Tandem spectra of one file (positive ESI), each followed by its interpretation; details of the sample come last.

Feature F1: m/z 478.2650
strong (>30%): 155.072 433.205 [C20H33O10+] 123.093 217.110 173.082
medium (5-30%): 407.174 434.214 111.045 [C6H7O2+] 149.073 103.076 [C5H11O2+]
Call: Best ion formula, uncertain: C22H40NO10+. Another ion of the same compound would help confirm this. Retention time: 190 s.

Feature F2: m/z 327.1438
strong (>30%): 151.086 103.076 [C5H11O2+] 173.081 155.070 89.060 [C4H9O2+] 111.044 [C6H7O2+] 133.088
medium (5-30%): 123.092 147.101 [C7H15O3+] 129.055 [C6H9O3+]
Call: Best ion formula, uncertain: C14H24NaO7+. Another ion of the same compound would help confirm this. Retention time: 191 s.

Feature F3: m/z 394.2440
strong (>30%): 155.070 173.081 156.073
medium (5-30%): 217.107 [C10H17O5+] 111.044 [C6H7O2+] 174.084 99.044 [C5H7O2+] 261.133 [C12H21O6+] 89.060 [C4H9O2+] 83.050 [C5H7O+]
Call: Best ion formula, uncertain: C18H36NO8+. This scan alone may not settle the call. Retention time: 191 s.

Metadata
Sample origin: Homo sapiens
Acquired on: Q Exactive
Preparation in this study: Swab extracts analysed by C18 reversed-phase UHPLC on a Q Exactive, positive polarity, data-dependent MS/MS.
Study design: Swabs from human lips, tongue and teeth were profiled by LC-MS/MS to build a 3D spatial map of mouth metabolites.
Method: C18 RP-UHPLC, Q Exactive, positive mode
Material: mouth swab
Project: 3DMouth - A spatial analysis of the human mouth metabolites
